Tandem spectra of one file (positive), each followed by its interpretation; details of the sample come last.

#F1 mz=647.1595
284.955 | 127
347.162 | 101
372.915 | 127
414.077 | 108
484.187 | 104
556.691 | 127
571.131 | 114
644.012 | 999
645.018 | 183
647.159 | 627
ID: Ion formula probably C28H32NaO16+. Some main peaks are unassigned, so the spectrum may be mixed. It comes off at 176 s.

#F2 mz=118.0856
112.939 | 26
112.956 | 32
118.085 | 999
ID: Ion formula probably C5H12NO2+. A better scan would help confirm this. It comes off at 503 s.

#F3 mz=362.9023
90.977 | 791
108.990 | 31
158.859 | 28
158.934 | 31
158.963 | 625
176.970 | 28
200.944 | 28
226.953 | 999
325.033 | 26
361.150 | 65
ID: Reads as inorganic or metal-containing ion. Confidence 0.80. It comes off at 616 s.

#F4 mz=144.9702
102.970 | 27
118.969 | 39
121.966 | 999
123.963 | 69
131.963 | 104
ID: Reads as inorganic or metal-containing ion. Confidence 0.80. It comes off at 515 s.

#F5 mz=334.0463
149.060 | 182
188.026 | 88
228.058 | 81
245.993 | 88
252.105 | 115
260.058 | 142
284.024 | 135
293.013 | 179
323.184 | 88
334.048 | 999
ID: The ion is C12H13N3NaO5S+. This ion alone may not settle the call. It comes off at 137 s.

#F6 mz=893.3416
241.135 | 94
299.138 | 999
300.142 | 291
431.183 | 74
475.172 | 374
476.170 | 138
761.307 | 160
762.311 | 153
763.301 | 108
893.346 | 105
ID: Likely formula C44H52N4O16 ([M+H]+, ion C44H53N4O16+). Confidence 0.76. It comes off at 258 s.
Peak formulas, by exact mass: 893.346 C44H53N4O16+ (precursor); 761.307 C39H45N4O12+ loss of C5H8O4; 299.138 C17H19N2O3+; 241.135 C15H17N2O+
Ranked candidates for C44H52N4O16 [M+H]+: 0.04 C=CC1=C(C)C(=Cc2c(C)c(CCC(=O)O)c(Cc3[nH]c(C=C4NC(=O)C(C)=C4C=C)c(C)c3CCC(=O)OC3OCC(O)C(O)C3O)n2C2OC(C(=O)O)C(O)C(O)C2O)NC1=O (in silico); 0.03 C=CC1=C(C)C(=Cc2[nH]c(Cc3[nH]c(C=C4NC(=O)C(C)=C4C=C)c(C)c3CCC(=O)OC3OCC(O)C(O)C3O)c(CCC(=O)OC3OC(C(=O)O)C(O)C(O)C3O)c2C)NC1=O (in silico); 0.03 C=CC1=C(C)C(=Cc2c(C)c(CCC(=O)O)c(Cc3[nH]c(C=C4NC(=O)C(C)=C4C=C)c(C)c3CCC(=O)OC3OC(C(=O)O)C(O)C(O)C3O)n2C2OC(CO)C(O)C2O)NC1=O (in silico); 0.90 not listed

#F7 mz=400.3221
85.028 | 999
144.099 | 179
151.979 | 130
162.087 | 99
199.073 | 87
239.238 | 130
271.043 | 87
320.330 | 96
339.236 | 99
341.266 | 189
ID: Ion formula probably C26H42NO2+. Confidence 0.66. It comes off at 374 s.
Peak formulas, by exact mass: 239.238 C16H31O+ loss of C10H11NO; 85.028 C4H5O2+

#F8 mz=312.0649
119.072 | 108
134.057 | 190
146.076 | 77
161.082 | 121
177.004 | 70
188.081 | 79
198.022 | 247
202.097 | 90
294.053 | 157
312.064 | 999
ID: [M+H]+ of C12H13N3O5S; best candidate, uncertain: N4-acetyl-5-hydroxysulfamethoxazole*, CC(=O)Nc1ccc(S(=O)(=O)Nc2cc(CO)on2)cc1. Class: Benzene and substituted derivatives. Confidence 0.56. It comes off at 136 s.
Peak formulas, by exact mass: 312.064 C12H14N3O5S+ (precursor); 294.053 C12H12N3O4S+ loss of H2O; 202.097 C11H12N3O+ loss of CH2O4S; 198.022 C8H8NO3S+ loss of C4H6N2O2; 188.081 C10H10N3O+ loss of C2H4O4S; 134.057 C3H8N3O3+ loss of C9H6O2S
Ranked candidates for C12H13N3O5S [M+H]+: 0.56 N4-acetyl-5-hydroxysulfamethoxazole*, CC(=O)Nc1ccc(S(=O)(=O)Nc2cc(CO)on2)cc1; 0.06 COc1cc(NS(=O)(=O)c2ccc(NC(C)=O)cc2)no1 (in silico); 0.38 not listed

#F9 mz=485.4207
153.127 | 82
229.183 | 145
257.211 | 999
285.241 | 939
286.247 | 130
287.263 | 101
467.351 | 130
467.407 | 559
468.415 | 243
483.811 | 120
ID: Likely formula C29H56O5 ([M+H]+, ion C29H57O5+). Class: Glycerolipids. Confidence 0.87. It comes off at 508 s.
Peak formulas, by exact mass: 467.407 C29H55O4+ loss of H2O; 285.241 C17H33O3+; 257.211 C15H29O3+; 153.127 C10H17O+

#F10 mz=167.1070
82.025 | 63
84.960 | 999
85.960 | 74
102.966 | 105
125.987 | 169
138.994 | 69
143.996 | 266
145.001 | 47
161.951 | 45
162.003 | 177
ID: Ion formula probably C10H15O2+. Some main peaks are unassigned, so the spectrum may be mixed. It comes off at 152 s.

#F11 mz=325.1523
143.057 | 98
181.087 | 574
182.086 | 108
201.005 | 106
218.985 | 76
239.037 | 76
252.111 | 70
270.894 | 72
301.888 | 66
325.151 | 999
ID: Ion formula probably C14H21N4O5+. A better scan would help confirm this. Confidence 0.78. It comes off at 117 s.
Peak formulas, by exact mass: 325.151 C14H21N4O5+ (precursor); 181.087 C10H13O3+ loss of C4H8N4O2; 143.057 C4H7N4O2+ loss of C10H14O3

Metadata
Organism: Homo sapiens
Instrument: impact
Study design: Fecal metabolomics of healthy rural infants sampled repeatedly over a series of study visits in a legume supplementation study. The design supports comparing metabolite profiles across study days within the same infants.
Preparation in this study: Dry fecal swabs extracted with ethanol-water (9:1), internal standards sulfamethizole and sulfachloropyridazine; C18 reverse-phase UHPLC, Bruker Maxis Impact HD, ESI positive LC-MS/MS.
This injection: method: C18 reverse phase, ESI positive, Maxis Impact HD; material: feces; time: day 2; extract: ethanol-water (9:1); clinical group: healthy
Dataset: Malawi Legume Study
